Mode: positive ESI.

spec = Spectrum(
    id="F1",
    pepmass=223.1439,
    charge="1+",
    peaks={55.0550: (34, "C4H7+"), 59.0499: (6, "C3H7O+"), 83.0496: (19, "C5H7O+"), 101.0600: (79, "C5H9O2+"), 123.0918: (100, "C7H11N2+"), 223.1438: (88, "C12H19N2O2+ (precursor)")}
)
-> Best ion formula, uncertain: C12H19N2O2+. Elutes at 0.5 min.

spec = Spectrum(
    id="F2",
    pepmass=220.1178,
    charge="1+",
    peaks={60.0451: (35, "C2H6NO+"), 72.0450: (8, "C3H6NO+"), 85.0653: (8, "C5H9O+"), 86.0969: (25, "C5H12N+"), 90.0554: (100, "C3H8NO2+"), 95.0495: (4, "C6H7O+"), 98.0241: (7, "C4H4NO2+"), 103.0757: (8, "C5H11O2+ from *C(O)C(C)(C)CO"), 116.0344: (16, "C4H6NO3+ from *C(=O)NCCC(=O)O"), 124.0757: (13, "C7H10NO+"), 132.1019: (25, "C6H14NO2+"), 142.0863: (6, "C7H12NO2+"), 158.0600: 7, 173.1284: 15, 175.0865: 20, 184.0967: (22, "C9H14NO3+"), 202.1073: (29, "C9H16NO4+"), 220.1178: (27, "C9H18NO5+ (precursor)")}
)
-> [M+H]+ of C9H17NO5, probably pantothenic acid, CC(C)(CO)C(O)C(=O)NCCC(=O)O. Elutes at 0.5 min.
Candidates for C9H17NO5 [M+H]+, with the chance of each: 0.83 pantothenic acid, CC(C)(CO)C(O)C(=O)NCCC(=O)O | 0.17 something else

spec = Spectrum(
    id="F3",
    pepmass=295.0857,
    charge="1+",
    peaks={70.0657: (7, "C4H8N+"), 72.0815: (8, "C4H10N+"), 81.0452: (10, "C4H5N2+"), 84.0813: (57, "C5H10N+"), 85.0845: 5, 86.0970: 6, 114.0664: (37, "C4H8N3O+"), 120.0809: (75, "C8H10N+"), 122.0714: (26, "C6H8N3+"), 123.0792: (100, "C6H9N3+•"), 126.0911: (11, "C7H12NO+"), 129.1022: 9, 130.0862: (27, "C6H12NO2+"), 137.0948: (10, "C7H11N3+•"), 147.1127: 5, 148.0599: 8, 206.1171: 6, 295.0857: (96, "C12H15N4O3S+ (precursor)")}
)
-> Best ion formula, uncertain: C12H15N4O3S+. Elutes at 0.5 min.
Candidates for C12H14N4O3S [M+H]+, with the chance of each: 0.13 Cc1ncc(Cn2c(C)c(CC(=O)O)sc2=O)c(N)n1 (in silico) | 0.87 something else

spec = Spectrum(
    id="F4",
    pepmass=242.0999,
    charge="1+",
    peaks={70.0657: (2, "C4H8N+"), 72.0814: (1, "C4H10N+"), 83.0609: 29, 84.0449: (7, "C4H6NO+"), 84.0813: (3, "C5H10N+"), 86.0970: (9, "C5H12N+"), 112.0370: (10, "C3H7NNaO2+"), 128.0316: (1, "C3H7NNaO3+"), 129.0661: 3, 129.1022: 3, 132.1020: (5, "C6H14NO2+"), 142.0497: (2, "C6H8NO3+"), 153.0520: (8, "C6H10NaO3+"), 196.0960: 1, 196.1449: 8, 197.1282: 5, 224.0894: (9, "C9H15NNaO4+"), 242.0996: (100, "C9H17NNaO5+ (precursor)")}
)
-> [M+Na]+ of C9H17NO5, probably pantothenic acid, CC(C)(CO)C(O)C(=O)NCCC(=O)O. Elutes at 0.5 min.
Candidates for C9H17NO5 [M+Na]+, with the chance of each: 0.85 pantothenic acid, CC(C)(CO)C(O)C(=O)NCCC(=O)O | 0.15 something else

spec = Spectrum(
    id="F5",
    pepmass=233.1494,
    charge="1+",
    peaks={56.0502: (10, "C3H6N+"), 74.0606: (100, "C3H8NO+"), 84.0448: (4, "C4H6NO+"), 86.0969: (29, "C5H12N+"), 101.0712: (4, "C4H9N2O+"), 132.1019: (30, "C6H14NO2+"), 187.1440: (26, "C9H19N2O2+"), 215.1387: (6, "C10H19N2O3+"), 233.1493: (13, "C10H21N2O4+ (precursor)")}
)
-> C10H21N2O4+; most likely C10H20N2O4 as [M+H]+. No structure assigned. Elutes at 0.5 min.
Candidates for C10H20N2O4 [M+H]+, with the chance of each: 0.30 Threonylleucine, CC(C)CC(NC(=O)C(N)C(C)O)C(=O)O | 0.10 Thr-Ile, CCC(C)C(NC(=O)C(N)C(C)O)C(=O)O | 0.60 something else

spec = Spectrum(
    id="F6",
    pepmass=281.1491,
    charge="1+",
    peaks={55.0550: (22, "C4H7+"), 70.0658: (6, "C4H8N+"), 72.0814: (100, "C4H10N+"), 83.0496: (7, "C5H7O+"), 84.0813: (8, "C5H10N+"), 86.0968: (5, "C5H12N+"), 101.0600: (31, "C5H9O2+"), 120.0807: (7, "C8H10N+"), 122.0717: 4, 123.0793: 8, 135.0915: (13, "C8H11N2+"), 136.0755: (28, "C8H10NO+"), 163.0865: (21, "C9H11N2O+"), 165.0546: (10, "C9H9O3+"), 181.0958: 37, 182.0809: (15, "C9H12NO3+"), 281.1493: (80, "C14H21N2O4+ (precursor)")}
)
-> [M+H]+ of C14H20N2O4; a weak lead is Val-Tyr, CC(C)C(N)C(=O)NC(Cc1ccc(O)cc1)C(=O)O or something close to it. Elutes at 0.5 min.
Candidates for C14H20N2O4 [M+H]+, with the chance of each: 0.55 Val-Tyr, CC(C)C(N)C(=O)NC(Cc1ccc(O)cc1)C(=O)O | 0.45 something else

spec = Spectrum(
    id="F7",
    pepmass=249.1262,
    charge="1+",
    peaks={55.0550: (7, "C4H7+"), 72.0814: (100, "C4H10N+"), 84.0812: (10, "C5H10N+"), 104.0532: (7, "C4H10NS+"), 114.0664: 4, 133.0319: (5, "C5H9O2S+"), 150.0582: (25, "C5H12NO2S+"), 249.1250: (8, "C10H21N2O3S+ (precursor)")}
)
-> C10H21N2O3S+; most likely C10H20N2O3S as [M+H]+. No structure assigned. Class: Carboxylic acids and derivatives. Elutes at 0.5 min.
Candidates for C10H20N2O3S [M+H]+, with the chance of each: 0.18 CSCCC(NC(=O)C(N)C(C)C)C(=O)O | 0.82 something else

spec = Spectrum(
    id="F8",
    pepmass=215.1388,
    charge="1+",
    peaks={70.0658: (40, "C4H8N+"), 72.0814: (66, "C4H10N+"), 74.0607: (6, "C3H8NO+"), 84.0449: (6, "C4H6NO+"), 84.0812: (18, "C5H10N+"), 86.0969: (25, "C5H12N+"), 101.0714: (7, "C4H9N2O+"), 116.0708: (100, "C5H10NO2+"), 125.0709: (6, "C6H9N2O+"), 127.0866: (7, "C6H11N2O+"), 128.0709: (5, "C6H10NO2+"), 129.1024: (5, "C6H13N2O+"), 169.0605: 23, 187.1438: (14, "C9H19N2O2+"), 215.1398: (20, "C10H19N2O3+ (precursor)")}
)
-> Likely Valylproline, CC(C)C(N)C(=O)N1CCCC1C(=O)O or a close isomer (C10H18N2O3, [M+H]+). Elutes at 0.5 min.
Candidates for C10H18N2O3 [M+H]+, with the chance of each: 0.71 Valylproline, CC(C)C(N)C(=O)N1CCCC1C(=O)O | 0.29 something else

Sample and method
Source: Rattus norvegicus
Mass spectrometer: Q Exactive
Strain: Sprague Dawley
Extract: methanol-water methanol-water (1:1)
Treatment: prebiotic diet (GOS and polydextrose)
Method: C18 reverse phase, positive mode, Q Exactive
Material: feces
Latitude and longitude as deposited: 42.06 N, 87.67 W
Time: time point 2
Title: ONR Primary - Stool and Plasma
